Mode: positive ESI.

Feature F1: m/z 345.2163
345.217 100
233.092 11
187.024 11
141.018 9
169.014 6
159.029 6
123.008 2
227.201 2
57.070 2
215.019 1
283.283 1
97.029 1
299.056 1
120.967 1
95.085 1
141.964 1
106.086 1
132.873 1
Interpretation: Small ions: 106.086 C4H12NO2+, 97.029 C5H5O2+, 95.085 C7H11+, 57.070 C4H9+. No confident formula. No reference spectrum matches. Elutes at 365 s.

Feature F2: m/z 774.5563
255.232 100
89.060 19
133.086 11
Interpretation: Likely CCCCCCCCCCCCCC(=O)OCCOCCOCCOCCOCCOCCOCCOCCOCCOCCOCCOCCO or a close isomer (C38H76O14, [M+NH4]+). Elutes at 364 s.
Possible structures for C38H76O14 [M+NH4]+ (probability): CCCCCCCCCCCCCC(=O)OCCOCCOCCOCCOCCOCCOCCOCCOCCOCCOCCOCCO, p=0.71; none of these, p=0.29

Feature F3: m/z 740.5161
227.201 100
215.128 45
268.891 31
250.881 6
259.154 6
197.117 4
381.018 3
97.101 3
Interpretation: Ion C37H74NO13+, likely [M+NH4]+ of C37H70O13; structure open. Elutes at 370 s.
Possible structures for C37H70O13 [M+NH4]+ (probability): CCCCCCCCCCCC(=O)OCCOCCOCCOCCOCCOCCOCCOCCOC(=O)CCCCCCCC(=O)O (in silico), p=0.15; C#CCOCCOCCOCCOCCOCCOCCOCCOCCOCCOCCOCCOC(=O)CCCCCCCCCCC, p=0.03; none of these, p=0.82

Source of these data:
Organism: Homo sapiens
MS platform: Q Exactive
Preparation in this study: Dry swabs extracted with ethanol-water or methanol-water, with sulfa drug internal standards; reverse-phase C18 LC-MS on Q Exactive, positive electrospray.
Time: day 18
Treatment: bacteriophage therapy with antibiotics
Extract: methanol-water (4:1)
Material: saliva swab
Method: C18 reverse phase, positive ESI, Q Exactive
Clinical group: Staphylococcus aureus device infection
Title: Bacteriophage
Repository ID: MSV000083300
